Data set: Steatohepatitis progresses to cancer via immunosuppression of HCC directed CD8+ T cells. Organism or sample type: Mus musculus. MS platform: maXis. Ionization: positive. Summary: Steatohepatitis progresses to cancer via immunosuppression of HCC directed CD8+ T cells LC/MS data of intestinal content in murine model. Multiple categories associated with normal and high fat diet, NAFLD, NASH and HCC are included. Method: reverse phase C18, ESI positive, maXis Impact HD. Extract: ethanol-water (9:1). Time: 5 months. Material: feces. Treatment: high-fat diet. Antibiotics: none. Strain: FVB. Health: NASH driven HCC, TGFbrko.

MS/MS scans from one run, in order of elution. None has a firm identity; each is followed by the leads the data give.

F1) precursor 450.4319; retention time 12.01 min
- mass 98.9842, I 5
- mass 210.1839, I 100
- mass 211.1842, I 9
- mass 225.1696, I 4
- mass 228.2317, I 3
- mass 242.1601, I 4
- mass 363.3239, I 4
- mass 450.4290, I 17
Candidate ion formulas, none certain: C29H56NO2+ 0.51.

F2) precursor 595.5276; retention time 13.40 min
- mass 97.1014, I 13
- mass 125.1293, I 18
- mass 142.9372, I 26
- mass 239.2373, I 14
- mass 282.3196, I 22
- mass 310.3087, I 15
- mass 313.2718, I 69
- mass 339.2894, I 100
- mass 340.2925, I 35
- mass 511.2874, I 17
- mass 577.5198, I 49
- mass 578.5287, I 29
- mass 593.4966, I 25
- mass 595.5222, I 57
Mass differences fit H2O to 577.5198. Candidate ion formulas, none certain: C37H71O5+ 0.93. Top candidate: [M+H]+ of C37H70O5. If C37H71O5+: peaks explained: 577.5198 C37H69O4+, 339.2894 C21H39O3+, 313.2718 C19H37O3+, 239.2373 C16H31O+, 97.1014 C7H13+. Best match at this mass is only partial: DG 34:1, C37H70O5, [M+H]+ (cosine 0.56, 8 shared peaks).

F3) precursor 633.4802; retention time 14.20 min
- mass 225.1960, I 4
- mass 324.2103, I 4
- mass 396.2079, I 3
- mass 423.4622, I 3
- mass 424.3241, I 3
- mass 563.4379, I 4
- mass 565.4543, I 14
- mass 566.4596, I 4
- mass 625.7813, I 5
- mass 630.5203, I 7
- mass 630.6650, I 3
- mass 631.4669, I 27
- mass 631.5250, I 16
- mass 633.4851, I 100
Unassigned.

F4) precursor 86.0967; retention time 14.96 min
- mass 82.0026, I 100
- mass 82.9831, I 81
Ion formula probably C5H12N+. Possibly formed in the source.

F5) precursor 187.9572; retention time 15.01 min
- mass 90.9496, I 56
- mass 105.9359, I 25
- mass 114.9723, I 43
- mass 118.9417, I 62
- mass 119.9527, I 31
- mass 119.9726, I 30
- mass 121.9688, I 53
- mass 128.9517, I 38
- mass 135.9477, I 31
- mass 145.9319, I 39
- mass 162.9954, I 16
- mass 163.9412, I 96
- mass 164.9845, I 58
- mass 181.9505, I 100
No confident match or formula.
